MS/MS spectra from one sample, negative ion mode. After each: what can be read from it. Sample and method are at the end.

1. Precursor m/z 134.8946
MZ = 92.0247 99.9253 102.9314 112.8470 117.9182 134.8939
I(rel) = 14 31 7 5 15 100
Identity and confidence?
Reads as inorganic or metal-containing ion. It comes off at 649 s. Energy setting: 35.

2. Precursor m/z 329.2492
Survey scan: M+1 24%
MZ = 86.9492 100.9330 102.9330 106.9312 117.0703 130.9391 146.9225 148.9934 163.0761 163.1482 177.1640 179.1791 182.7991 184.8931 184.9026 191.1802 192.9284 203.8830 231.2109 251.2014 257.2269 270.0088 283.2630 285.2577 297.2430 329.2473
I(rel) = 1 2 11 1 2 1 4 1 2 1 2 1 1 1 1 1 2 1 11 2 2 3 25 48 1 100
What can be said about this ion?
Probably FA 22:5, C22H34O2, as [M-H]-. It comes off at 650 s. Energy setting: 35.
Assigned peaks: 329.2473 C22H33O2- (precursor) | 285.2577 C21H33- loss of CO2 | 257.2269 C19H29- loss of C3H4O2 | 251.2014 C16H27O2- loss of C6H6 | 231.2109 C17H27- loss of C5H6O2

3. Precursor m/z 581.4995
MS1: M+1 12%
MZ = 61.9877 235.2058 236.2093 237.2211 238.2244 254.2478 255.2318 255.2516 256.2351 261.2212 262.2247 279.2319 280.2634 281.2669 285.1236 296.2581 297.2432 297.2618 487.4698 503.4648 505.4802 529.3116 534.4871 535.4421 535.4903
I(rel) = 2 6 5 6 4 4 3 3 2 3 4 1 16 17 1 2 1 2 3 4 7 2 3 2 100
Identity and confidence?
The ion is C35H66NO5-. What was isolated is the M+1 isotope of that ion. It comes off at 651 s. Energy setting: 35.

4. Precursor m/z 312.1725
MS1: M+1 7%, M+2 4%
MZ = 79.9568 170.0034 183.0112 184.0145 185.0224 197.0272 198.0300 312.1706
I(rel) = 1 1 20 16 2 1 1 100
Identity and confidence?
C17H27O3S-; most likely C17H28O3S as [M-H]-. No structure assigned. Class: Benzene and substituted derivatives. What was isolated is the M+1 isotope of that ion. It comes off at 651 s. Energy setting: 35.

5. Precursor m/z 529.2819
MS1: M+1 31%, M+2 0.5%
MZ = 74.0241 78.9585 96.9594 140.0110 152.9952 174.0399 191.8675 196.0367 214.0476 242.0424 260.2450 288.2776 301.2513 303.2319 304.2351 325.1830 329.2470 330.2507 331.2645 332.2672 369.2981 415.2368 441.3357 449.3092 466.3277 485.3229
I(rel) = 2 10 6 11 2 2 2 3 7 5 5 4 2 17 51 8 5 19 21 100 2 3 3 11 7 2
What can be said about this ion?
Tentative composition C30H41O8-. A better scan would help confirm this. Some main peaks are unassigned, so the spectrum may be mixed. It comes off at 651 s. Energy setting: 35.

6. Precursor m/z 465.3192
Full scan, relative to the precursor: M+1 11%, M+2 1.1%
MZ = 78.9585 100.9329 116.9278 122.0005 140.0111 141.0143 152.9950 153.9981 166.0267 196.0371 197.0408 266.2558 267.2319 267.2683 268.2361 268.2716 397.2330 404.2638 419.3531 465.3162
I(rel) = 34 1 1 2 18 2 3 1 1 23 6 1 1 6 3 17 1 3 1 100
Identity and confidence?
The ion is C23H47NO6P-. Class: Glycerophospholipids. What was isolated is the M+1 isotope of that ion. It comes off at 651 s. Energy setting: 35.

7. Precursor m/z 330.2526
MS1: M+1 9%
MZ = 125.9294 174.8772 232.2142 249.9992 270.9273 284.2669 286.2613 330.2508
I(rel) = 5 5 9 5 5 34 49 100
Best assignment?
The ion is C22H33O2-. What was isolated is the M+1 isotope of that ion. It comes off at 651 s. Energy setting: 35.

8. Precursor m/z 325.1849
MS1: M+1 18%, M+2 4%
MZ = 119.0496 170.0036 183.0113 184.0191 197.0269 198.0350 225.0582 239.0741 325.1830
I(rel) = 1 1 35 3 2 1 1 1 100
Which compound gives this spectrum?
Tentatively 4-dodecan-6-ylbenzenesulfonic acid, CCCCCCC(CCCCC)c1ccc(S(=O)(=O)O)cc1 or a related isomer (C18H30O3S, [M-H]-). Class: Benzene and substituted derivatives. It comes off at 651 s. Energy setting: 35.
Assigned peaks: 325.1830 C18H29O3S- (precursor) | 197.0269 C9H9O3S- | 183.0113 C8H7O3S-
Chance of each structure for C18H30O3S [M-H]-: 4-dodecan-3-ylbenzenesulfonic acid, CCCCCCCCCC(CC)c1ccc(S(=O)(=O)O)cc1, p=0.30 | 4-dodecan-2-ylbenzenesulfonic acid, CCCCCCCCCCC(C)c1ccc(S(=O)(=O)O)cc1, p=0.09 | 4-dodecan-6-ylbenzenesulfonic acid, CCCCCCC(CCCCC)c1ccc(S(=O)(=O)O)cc1, p=0.03 | 4-(4,6,8-trimethylnonan-3-yl)benzenesulfonic acid, CCC(c1ccc(S(=O)(=O)O)cc1)C(C)CC(C)CC(C)C, p=0.03 | something else, p=0.55

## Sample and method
Source: Homo sapiens
Acquired on: Thermo Fusion Tribrid Orbitrap
Study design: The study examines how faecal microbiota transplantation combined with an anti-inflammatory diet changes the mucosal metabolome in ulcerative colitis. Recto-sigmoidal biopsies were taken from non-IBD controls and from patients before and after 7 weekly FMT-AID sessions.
Material: colon biopsy
Clinical group: ulcerative colitis
Treatment: before FMT-AID
Sample: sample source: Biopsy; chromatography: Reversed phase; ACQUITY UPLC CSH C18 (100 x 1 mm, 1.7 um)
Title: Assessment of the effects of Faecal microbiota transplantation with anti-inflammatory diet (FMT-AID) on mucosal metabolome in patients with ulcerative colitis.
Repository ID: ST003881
